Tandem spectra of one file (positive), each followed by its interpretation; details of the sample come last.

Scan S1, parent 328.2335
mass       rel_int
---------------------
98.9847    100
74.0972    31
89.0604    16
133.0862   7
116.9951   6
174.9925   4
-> Tentative composition C14H34NO7+. Much of the strong signal is not assigned to this ion. RT = 3.4 min

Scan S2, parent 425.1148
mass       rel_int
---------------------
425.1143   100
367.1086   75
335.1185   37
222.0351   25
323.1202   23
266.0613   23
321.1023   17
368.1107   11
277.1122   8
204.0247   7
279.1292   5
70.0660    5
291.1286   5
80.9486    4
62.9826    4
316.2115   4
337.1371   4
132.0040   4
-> Likely iron adduct ion: FeC18H27NO7+. (p = 0.54). RT = 3.4 min

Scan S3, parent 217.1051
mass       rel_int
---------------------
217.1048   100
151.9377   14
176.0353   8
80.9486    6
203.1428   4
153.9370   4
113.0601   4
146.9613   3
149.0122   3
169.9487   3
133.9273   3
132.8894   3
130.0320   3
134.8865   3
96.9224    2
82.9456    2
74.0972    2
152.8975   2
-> Small ions: 74.0972 C4H12N+. RT = 3.4 min

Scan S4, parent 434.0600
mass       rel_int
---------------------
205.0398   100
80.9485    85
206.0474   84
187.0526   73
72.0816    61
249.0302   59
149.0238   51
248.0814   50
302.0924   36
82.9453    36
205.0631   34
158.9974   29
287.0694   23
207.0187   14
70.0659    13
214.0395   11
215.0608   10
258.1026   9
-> Small ions: 72.0816 C4H10N+, 70.0659 C4H8N+. RT = 3.4 min

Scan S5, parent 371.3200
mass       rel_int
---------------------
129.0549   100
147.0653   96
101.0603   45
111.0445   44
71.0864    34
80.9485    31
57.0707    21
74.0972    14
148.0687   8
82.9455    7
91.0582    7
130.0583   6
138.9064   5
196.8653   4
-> Small ions: 111.0445 C6H7O2+, 101.0603 C5H9O2+, 74.0972 C4H12N+, 71.0864 C5H11+, 57.0707 C4H9+. RT = 3.4 min

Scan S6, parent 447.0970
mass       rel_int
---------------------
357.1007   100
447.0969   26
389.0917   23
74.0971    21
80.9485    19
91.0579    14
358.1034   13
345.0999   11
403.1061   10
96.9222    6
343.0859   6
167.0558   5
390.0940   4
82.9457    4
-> Small ions: 74.0971 C4H12N+. Ranked ion formulas (unconfirmed): C19H19N4O7S+ 0.08. RT = 3.4 min

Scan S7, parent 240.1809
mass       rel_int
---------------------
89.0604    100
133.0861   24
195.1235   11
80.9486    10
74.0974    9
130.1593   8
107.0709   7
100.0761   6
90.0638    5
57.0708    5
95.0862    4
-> Tentatively 3,6,9,12-Tetraoxatetradecan-1-ol, CCOCCOCCOCCOCCO or a related isomer (C10H22O5, [M+NH4]+). (p = 0.51). RT = 3.4 min.
Peak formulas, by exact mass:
  195.1235: C8H19O5+
  107.0709: C4H11O3+
  95.0862: C7H11+
  89.0604: C4H9O2+
  57.0708: C4H9+
Ranked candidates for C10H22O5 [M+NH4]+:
  3,6,9,12-Tetraoxatetradecan-1-ol, CCOCCOCCOCCOCCO, p=0.41
  something else, p=0.59

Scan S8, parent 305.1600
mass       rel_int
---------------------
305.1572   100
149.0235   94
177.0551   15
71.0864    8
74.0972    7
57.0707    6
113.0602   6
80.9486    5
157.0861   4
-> Small ions: 113.0602 C6H9O2+, 74.0972 C4H12N+, 71.0864 C5H11+, 57.0707 C4H9+. Ranked ion formulas (unconfirmed): C15H21N4O3+ 0.11. RT = 3.4 min

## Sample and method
Source: Theonella swinhoei
Mass spectrometer: Q Exactive
Strain: yellow chemotype
Project: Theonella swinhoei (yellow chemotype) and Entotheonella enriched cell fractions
